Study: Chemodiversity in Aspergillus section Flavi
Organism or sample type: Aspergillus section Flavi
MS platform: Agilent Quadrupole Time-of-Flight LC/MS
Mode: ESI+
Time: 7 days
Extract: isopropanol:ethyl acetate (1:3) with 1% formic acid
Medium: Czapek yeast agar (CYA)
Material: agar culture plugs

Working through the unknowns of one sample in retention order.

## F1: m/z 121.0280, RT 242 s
51.022 = 20 C4H3+ loss of C3H2O2 | 64.888 = 2 | 64.977 = 5 | 65.038 = 100 C5H5+ loss of C2O2 | 66.051 = 3 | 74.014 = 45 | 74.047 = 3 | 76.031 = 31 C6H4+• | 76.065 = 1 | 82.073 = 27
ID: Likely formula C7H4O2 ([M+H]+, ion C7H5O2+).
Candidates for C7H4O2 [M+H]+, with the chance of each: 7-oxabicyclo[4.2.0]octa-1,3,5-trien-8-one, O=C1Oc2ccccc21, p=8% | cyclopenta[b]furan-2-one, O=C1C=C2C=CC=C2O1, p=3% | none of these, p=89%

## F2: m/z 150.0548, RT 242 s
47.960 = 4 | 55.016 = 2 | 55.999 = 8 | 62.981 = 7 | 67.053 = 9 C5H7+ loss of C3HNO2 | 67.935 = 12 | 68.934 = 8 | 77.038 = 64 C6H5+ loss of C2H3NO2 | 77.081 = 2 | 80.049 = 4
93.032 = 10 | 95.048 = 42 | 104.048 = 9 | 105.058 = 26 C7H7N+• | 106.043 = 12 | 106.080 = 1 | 107.049 = 41 C7H7O+ loss of HNCO | 110.008 = 4 | 121.086 = 3 | 122.913 = 2
132.045 = 5 C8H6NO+ loss of H2O | 132.110 = 2 | 133.052 = 100 C8H7NO+• | 133.110 = 2 | 133.936 = 2 | 135.107 = 2
ID: Likely formula C8H7NO2 ([M+H]+, ion C8H8NO2+). This scan alone may not settle the call.

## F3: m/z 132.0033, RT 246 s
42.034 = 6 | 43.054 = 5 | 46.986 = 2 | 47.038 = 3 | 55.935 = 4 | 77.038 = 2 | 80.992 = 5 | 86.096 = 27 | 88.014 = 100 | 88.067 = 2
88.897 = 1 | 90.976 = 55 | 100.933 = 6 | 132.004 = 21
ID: Likely salt cluster ion: C3H4NO2Na2+. This scan alone may not settle the call.
